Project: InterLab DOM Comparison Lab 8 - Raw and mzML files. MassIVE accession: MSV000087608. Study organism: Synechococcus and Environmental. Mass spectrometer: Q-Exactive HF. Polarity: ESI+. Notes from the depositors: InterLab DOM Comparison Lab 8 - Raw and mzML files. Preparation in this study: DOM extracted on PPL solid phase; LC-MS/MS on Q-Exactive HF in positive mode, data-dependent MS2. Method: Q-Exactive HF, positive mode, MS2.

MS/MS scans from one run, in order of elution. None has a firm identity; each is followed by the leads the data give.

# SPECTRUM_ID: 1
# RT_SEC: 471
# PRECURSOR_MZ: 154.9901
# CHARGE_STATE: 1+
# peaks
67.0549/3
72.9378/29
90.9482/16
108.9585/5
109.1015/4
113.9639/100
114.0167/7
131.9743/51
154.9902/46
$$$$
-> Reads as inorganic or metal-containing ion. Estimated probability 0.80.

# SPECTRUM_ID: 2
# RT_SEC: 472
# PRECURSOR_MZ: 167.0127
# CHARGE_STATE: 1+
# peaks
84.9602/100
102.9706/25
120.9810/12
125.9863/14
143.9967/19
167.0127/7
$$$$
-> Reads as inorganic or metal-containing ion. Estimated probability 0.80.

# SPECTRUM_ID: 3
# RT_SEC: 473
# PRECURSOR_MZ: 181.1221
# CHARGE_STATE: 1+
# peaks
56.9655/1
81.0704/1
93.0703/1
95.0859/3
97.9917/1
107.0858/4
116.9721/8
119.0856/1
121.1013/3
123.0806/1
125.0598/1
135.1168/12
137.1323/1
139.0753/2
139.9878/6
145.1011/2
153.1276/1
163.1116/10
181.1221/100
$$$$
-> [M+H]+ of C11H16O2; probably Dihydroactinidiolide, CC1(C)CCCC2(C)OC(=O)C=C12 or a near isomer. Estimated probability 0.76.
Peak formulas, by exact mass: 181.1221 C11H17O2+ (precursor); 163.1116 C11H15O+ (loss of H2O); 153.1276 C10H17O+ (loss of CO); 145.1011 C11H13+ (loss of 2 H2O); 139.0753 C8H11O2+ (loss of C3H6); 137.1323 C10H17+ (loss of CO2); 135.1168 C10H15+ (loss of CH2O2); 125.0598 C7H9O2+ (loss of C4H8); 123.0806 C8H11O+ (loss of C3H6O); 121.1013 C9H13+ (loss of C2H4O2); 119.0856 C9H11+ (loss of C2H6O2); 107.0858 C8H11+ (loss of C3H6O2); 95.0859 C7H11+ (loss of C4H6O2); 93.0703 C7H9+ (loss of C4H8O2); 81.0704 C6H9+
Chance of each structure for C11H16O2 [M+H]+: Dihydroactinidiolide, CC1(C)CCCC2(C)OC(=O)C=C12 43%; other 57%

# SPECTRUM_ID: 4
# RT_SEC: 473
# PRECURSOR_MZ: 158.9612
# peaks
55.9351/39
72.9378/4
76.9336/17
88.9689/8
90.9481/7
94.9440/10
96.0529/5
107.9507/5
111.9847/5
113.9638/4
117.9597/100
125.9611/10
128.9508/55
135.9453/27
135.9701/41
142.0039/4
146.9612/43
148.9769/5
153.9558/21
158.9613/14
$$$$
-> Reads as inorganic or metal-containing ion. Estimated probability 0.80.

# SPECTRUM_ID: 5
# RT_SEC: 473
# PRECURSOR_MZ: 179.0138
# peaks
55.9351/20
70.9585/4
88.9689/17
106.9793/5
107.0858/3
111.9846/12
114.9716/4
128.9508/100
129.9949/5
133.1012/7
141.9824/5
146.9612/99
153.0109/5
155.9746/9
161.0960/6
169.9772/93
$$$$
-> Reads as inorganic or metal-containing ion. Estimated probability 0.80.

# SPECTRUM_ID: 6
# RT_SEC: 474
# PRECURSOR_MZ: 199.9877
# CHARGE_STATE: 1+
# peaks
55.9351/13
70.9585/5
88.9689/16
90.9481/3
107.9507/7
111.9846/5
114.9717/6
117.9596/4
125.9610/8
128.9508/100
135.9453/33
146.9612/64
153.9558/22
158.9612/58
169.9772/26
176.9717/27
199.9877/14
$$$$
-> Reads as inorganic or metal-containing ion. Estimated probability 0.80.

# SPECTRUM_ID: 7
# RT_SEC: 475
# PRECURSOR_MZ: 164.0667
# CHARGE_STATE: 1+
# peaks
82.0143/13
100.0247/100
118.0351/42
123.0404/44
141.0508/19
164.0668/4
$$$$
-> Probably not a sample metabolite as such: magnesium adduct ion, MgC6H10N3O+. Estimated probability 0.56.

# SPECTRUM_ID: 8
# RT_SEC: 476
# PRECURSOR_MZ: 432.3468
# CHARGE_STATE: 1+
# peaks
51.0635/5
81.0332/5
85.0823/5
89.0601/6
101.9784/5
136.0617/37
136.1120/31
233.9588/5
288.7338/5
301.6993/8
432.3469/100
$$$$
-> Fragments with one fitting formula: 136.1120 C9H14N+, 136.0617 C5H6N5+, 89.0601 C4H9O2+, 81.0332 C5H5O+.
